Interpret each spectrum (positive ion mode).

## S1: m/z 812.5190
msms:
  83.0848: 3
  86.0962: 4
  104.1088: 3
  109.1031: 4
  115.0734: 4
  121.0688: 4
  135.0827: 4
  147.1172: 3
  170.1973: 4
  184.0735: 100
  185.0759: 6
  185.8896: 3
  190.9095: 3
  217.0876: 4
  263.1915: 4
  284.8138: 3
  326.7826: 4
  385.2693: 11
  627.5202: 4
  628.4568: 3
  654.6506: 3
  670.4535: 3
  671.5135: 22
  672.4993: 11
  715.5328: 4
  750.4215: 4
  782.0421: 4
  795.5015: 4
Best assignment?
Tentative composition C45H76NNaO8P+. Class: Glycerophospholipids. Retention 577 s.
Peak formulas, by exact mass: 671.5135 = C40H73NaO4P+

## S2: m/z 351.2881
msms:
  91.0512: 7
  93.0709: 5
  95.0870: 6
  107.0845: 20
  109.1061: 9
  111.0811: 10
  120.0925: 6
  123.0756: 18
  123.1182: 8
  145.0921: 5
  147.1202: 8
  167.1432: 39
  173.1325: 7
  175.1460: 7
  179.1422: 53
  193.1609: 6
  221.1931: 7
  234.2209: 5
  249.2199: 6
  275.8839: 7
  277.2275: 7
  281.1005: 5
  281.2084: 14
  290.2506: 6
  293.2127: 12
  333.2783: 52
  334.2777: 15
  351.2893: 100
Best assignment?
Tentative composition C22H39O3+. This scan alone may not settle the call. Retention 512 s.

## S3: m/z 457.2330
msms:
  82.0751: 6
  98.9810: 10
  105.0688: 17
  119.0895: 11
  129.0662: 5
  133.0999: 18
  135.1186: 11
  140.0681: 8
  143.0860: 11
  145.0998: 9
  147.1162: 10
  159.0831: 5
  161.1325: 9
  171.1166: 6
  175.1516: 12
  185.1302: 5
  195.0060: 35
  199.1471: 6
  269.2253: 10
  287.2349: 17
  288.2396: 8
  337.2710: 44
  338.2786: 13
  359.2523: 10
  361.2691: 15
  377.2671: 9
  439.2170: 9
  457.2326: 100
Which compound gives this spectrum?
A weak lead: LPA 18:2, C21H39O7P, [M+Na]+. Retention 404 s.
Peak formulas, by exact mass: 457.2326 = precursor; 377.2671 = C21H38NaO4+ loss of HPO3; 337.2710 = C19H38NaO3+; 287.2349 = C18H32NaO+; 171.1166 = C13H15+; 161.1325 = C12H17+; 147.1162 = C11H15+; 143.0860 = C11H11+

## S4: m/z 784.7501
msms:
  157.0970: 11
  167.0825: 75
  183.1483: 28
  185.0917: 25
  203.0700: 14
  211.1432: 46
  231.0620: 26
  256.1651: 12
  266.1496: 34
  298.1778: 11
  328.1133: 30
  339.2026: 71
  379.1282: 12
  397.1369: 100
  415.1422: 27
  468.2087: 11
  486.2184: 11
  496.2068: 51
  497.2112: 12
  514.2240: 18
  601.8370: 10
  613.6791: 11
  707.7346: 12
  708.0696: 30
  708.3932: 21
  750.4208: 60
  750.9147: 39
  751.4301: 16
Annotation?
Fragments with one fitting formula: 157.0970 C7H13N2O2+. Retention 247 s.

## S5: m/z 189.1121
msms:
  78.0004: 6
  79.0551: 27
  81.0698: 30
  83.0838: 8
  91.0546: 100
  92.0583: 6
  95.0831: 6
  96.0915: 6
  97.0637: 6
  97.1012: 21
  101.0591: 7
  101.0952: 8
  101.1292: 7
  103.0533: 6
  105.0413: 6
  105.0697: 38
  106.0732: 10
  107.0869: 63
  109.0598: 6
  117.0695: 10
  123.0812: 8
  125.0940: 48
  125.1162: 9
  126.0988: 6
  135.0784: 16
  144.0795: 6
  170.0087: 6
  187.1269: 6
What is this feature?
Likely formula C9H16O4 ([M+H]+, ion C9H17O4+). Retention 208 s.
Candidates for C9H16O4 [M+H]+, with the chance of each: Azelaic acid, O=C(O)CCCCCCCC(=O)O (11%); not listed (89%)
Peak formulas, by exact mass: 123.0812 = C8H11O+ loss of CH6O3; 117.0695 = C9H9+ loss of H8O4; 105.0697 = C8H9+ loss of CH8O4; 103.0533 = C8H7+ loss of CH10O4; 101.0591 = C5H9O2+ loss of C4H8O2; 97.1012 = C7H13+ loss of C2H4O4; 91.0546 = C7H7+ loss of C2H10O4; 81.0698 = C6H9+; 79.0551 = C6H7+

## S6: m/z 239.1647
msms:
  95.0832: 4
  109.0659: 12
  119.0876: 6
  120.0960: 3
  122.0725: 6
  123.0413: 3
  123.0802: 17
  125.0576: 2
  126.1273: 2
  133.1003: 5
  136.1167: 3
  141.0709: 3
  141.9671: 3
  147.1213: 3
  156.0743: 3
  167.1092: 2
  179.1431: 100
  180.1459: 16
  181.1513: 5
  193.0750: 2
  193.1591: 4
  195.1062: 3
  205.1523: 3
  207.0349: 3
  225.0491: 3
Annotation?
[M+H]+ of C14H22O3; a weak lead is 3,4-Dimethyl-5-pentyl-2-furanpropanoic acid, CCCCCc1oc(CCC(=O)O)c(C)c1C or something close to it. This scan alone may not settle the call. Retention 382 s.
Candidates for C14H22O3 [M+H]+, with the chance of each: 3,4-Dimethyl-5-pentyl-2-furanpropanoic acid, CCCCCc1oc(CCC(=O)O)c(C)c1C (39%); not listed (61%)
Peak formulas, by exact mass: 193.1591 = C13H21O+ loss of CH2O2; 179.1431 = C12H19O+ loss of C2H4O2; 133.1003 = C10H13+; 123.0802 = C8H11O+

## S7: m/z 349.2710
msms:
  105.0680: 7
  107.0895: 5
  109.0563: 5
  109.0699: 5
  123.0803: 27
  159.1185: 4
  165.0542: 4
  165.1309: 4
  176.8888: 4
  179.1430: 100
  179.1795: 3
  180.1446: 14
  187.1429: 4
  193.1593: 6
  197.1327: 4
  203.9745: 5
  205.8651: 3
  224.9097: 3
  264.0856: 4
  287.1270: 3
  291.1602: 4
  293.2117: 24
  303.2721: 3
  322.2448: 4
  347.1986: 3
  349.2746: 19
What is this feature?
Tentative composition C20H38NaO3+. Another ion of the same compound would help confirm this. Retention 427 s.
Peak formulas, by exact mass: 349.2746 = precursor; 193.1593 = C13H21O+; 179.1430 = C12H19O+; 123.0803 = C8H11O+

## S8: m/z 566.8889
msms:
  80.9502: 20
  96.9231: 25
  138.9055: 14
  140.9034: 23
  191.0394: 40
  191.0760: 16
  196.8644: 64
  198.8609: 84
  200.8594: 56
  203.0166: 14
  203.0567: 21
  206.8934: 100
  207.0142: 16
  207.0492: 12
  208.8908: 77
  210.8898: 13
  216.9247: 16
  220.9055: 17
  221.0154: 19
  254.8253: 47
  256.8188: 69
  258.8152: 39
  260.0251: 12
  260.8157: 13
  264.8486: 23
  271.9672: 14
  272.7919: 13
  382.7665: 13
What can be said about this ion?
Likely inorganic or metal-containing ion. Retention 15 s.

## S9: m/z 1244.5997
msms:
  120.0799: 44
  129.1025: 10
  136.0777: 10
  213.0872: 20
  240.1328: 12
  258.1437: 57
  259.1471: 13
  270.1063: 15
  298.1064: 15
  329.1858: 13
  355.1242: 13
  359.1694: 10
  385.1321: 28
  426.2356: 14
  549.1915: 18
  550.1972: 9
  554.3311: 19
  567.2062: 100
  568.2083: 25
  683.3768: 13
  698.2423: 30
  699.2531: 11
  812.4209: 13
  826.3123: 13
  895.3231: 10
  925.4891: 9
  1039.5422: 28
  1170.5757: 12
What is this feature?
Fragments with one fitting formula: 129.1025 C6H13N2O+. Retention 352 s.

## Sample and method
Organism or sample type: Mus musculus
Mass spectrometer: impact
Sample metadata: method: C18 RP-UHPLC, Bruker Maxis Impact, positive ESI; extract: methanol-water (1:1); health: colorectal cancer; material: caecum tissue
Project: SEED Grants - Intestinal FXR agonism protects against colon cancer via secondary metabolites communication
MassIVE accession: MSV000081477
